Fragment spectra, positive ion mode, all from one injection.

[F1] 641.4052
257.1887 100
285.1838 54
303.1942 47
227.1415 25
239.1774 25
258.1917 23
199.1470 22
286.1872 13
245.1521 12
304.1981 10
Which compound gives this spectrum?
Ion formula probably C38H57O8+. (p = 0.86). RT = 4.2 min

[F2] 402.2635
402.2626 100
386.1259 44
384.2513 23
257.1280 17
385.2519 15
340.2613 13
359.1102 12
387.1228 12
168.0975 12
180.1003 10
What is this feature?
The ion is C24H36NO4+. A better scan would help confirm this. RT = 3.5 min

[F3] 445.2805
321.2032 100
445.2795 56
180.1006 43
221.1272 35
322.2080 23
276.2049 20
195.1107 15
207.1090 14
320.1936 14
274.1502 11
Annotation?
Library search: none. Tentative formulas, best first: C22H42N2O5P+, score 0.16. RT = 3.4 min

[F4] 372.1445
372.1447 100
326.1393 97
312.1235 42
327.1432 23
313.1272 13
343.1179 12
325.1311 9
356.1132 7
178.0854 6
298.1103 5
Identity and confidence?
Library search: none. Formula: undetermined. RT = 3.6 min

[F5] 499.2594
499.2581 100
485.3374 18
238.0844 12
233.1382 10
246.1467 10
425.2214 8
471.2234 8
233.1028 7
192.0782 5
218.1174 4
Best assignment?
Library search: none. Formula: undetermined. Neutral losses: C2H4 to 471.2234. RT = 5.0 min

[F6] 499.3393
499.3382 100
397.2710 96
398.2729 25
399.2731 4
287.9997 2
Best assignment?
Ion C29H48NaO5+, likely [M+Na]+ of C29H48O5; structure open. Class: Steroids and steroid derivatives. A better scan would help confirm this. (p = 0.92). RT = 7.6 min

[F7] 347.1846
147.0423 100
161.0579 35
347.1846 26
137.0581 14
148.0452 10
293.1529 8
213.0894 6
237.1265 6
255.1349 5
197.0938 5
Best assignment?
Ion formula probably C20H27O5+. A better scan would help confirm this. (p = 0.90). RT = 3.5 min

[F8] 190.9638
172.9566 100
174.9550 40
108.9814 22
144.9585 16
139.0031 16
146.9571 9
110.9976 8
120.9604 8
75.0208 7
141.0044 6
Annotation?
Fragments: 144.9585 C6H3Cl2+, 120.9604 C4H3Cl2+, 110.9976 C6H4Cl+. Ion C7H5Cl2O2+, likely [M+H]+ of C7H4Cl2O2; structure open. RT = 4.3 min

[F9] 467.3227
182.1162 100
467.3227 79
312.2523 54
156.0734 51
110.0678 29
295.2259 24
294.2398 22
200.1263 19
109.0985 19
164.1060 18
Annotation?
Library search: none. Formula: undetermined. RT = 3.3 min

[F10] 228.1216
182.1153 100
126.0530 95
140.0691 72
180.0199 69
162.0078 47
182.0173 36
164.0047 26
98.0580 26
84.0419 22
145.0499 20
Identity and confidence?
Ion formula probably C11H18NO4+. (p = 0.54). RT = 3.5 min

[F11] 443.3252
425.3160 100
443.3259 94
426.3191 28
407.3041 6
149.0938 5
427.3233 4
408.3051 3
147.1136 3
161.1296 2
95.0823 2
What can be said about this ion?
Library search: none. Tentative formulas, best first: C25H48O4P+, score 0.17. RT = 5.7 min

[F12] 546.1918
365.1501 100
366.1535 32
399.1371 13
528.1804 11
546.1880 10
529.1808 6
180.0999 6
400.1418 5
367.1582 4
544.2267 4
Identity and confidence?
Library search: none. Tentative formulas, best first: C25H33NNaO11+, score 0.43; C22H32N3O13+, score 0.11. RT = 3.5 min

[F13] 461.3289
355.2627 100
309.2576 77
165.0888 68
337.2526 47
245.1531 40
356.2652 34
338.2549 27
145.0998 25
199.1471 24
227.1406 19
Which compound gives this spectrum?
Ion C28H45O5+, likely [M+H]+ of C28H44O5; structure open. RT = 7.1 min

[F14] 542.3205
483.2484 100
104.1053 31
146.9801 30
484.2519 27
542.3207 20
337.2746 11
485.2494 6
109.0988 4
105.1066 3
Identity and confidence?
The ion is C26H50NNaO7P+. RT = 6.3 min

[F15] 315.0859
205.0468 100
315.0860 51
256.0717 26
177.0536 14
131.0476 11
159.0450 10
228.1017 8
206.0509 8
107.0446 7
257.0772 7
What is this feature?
Ion formula probably C17H15O6+. (p = 0.82). RT = 3.7 min

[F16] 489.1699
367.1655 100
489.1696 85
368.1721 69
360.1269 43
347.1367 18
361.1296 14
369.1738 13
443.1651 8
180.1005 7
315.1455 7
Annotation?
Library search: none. Tentative formulas, best first: C20H29N2O12+, score 0.44. Neutral losses: C5H7NO3 to 360.1269. RT = 3.7 min

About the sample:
Source: Homo sapiens
Mass spectrometer: maXis
Preparation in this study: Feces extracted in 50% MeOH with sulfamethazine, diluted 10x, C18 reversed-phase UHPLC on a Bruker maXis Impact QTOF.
Sample metadata: method: C18 RP-UHPLC, Bruker maXis Impact; treatment: no buffer; extract: 50% methanol; material: feces; clinical group: HIV infection with opioid and methamphetamine addiction
Data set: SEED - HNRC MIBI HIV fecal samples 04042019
